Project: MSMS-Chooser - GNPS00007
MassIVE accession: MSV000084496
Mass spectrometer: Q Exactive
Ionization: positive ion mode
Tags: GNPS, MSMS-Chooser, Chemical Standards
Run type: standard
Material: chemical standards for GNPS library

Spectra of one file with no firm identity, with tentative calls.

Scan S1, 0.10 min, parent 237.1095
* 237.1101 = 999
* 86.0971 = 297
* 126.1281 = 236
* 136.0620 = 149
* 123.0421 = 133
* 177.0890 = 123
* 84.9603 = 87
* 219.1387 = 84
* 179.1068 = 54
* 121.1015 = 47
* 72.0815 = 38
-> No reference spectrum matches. No confident formula. Mass differences fit C2H4O2 to 177.0890. Small ions: 121.1015 C9H13+, 72.0815 C4H10N+.

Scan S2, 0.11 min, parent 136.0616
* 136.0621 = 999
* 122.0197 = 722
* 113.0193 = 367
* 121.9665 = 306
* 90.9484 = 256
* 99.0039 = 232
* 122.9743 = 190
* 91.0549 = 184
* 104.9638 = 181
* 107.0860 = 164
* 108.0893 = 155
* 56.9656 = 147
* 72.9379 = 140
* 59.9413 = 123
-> Best ion formula, uncertain: C5H6N5+. The call may need more than this one scan. Much of the strong signal is not assigned to this ion.

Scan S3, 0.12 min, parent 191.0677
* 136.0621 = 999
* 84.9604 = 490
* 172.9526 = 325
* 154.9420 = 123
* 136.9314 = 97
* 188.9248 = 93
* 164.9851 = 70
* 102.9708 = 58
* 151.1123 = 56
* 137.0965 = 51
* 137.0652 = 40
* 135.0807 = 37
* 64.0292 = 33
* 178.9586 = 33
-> Best ion formula, uncertain: C9H12NaO3+. Another ion of the same compound would help confirm this. Much of the strong signal is not assigned to this ion.

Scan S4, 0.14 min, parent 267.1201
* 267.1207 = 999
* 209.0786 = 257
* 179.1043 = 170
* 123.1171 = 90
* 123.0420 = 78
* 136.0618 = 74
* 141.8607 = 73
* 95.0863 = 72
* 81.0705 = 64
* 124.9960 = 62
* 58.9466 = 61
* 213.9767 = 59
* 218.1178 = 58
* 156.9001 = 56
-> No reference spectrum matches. No confident formula. Small ions: 123.1171 C9H15+, 95.0863 C7H11+, 81.0705 C6H9+.

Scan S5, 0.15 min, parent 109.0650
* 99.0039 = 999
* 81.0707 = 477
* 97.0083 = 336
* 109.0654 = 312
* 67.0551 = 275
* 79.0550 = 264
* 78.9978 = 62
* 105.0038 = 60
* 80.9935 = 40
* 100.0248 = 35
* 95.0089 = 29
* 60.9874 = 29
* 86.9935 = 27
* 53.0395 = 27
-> The ion is C7H9O+.

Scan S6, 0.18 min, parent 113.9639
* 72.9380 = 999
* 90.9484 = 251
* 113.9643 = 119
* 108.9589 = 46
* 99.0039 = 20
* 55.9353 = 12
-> Likely iron adduct ion: FeC2H4NO+. Estimated probability 0.96.

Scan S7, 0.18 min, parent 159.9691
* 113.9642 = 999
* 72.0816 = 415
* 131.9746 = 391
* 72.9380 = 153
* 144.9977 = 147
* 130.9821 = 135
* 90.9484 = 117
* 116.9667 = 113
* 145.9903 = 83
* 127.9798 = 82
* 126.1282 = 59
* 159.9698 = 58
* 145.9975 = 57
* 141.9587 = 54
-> Likely inorganic or metal-containing ion. Estimated probability 0.65.

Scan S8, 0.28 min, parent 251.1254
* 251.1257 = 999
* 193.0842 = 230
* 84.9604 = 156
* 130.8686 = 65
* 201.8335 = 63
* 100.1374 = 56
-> Best ion formula, uncertain: C12H20NaO4+.

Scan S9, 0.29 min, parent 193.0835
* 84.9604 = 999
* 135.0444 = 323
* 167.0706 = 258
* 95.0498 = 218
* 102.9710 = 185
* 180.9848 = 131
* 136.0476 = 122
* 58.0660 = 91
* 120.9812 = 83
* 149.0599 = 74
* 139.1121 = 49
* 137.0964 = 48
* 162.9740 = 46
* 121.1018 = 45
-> Best ion formula, uncertain: C9H14NaO3+. Possibly formed in the source. Much of the strong signal is not assigned to this ion.

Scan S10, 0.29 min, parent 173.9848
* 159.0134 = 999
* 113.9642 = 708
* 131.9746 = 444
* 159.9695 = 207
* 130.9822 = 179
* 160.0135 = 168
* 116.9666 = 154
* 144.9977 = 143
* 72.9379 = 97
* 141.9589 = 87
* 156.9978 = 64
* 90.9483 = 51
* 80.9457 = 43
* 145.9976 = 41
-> Likely inorganic or metal-containing ion. Estimated probability 0.80.

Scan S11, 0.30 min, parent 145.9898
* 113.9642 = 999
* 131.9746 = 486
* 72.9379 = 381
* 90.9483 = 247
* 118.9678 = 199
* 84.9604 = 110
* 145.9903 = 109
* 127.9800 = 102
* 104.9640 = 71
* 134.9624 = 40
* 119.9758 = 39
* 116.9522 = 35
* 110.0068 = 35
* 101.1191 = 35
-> Likely inorganic or metal-containing ion. Estimated probability 0.80.
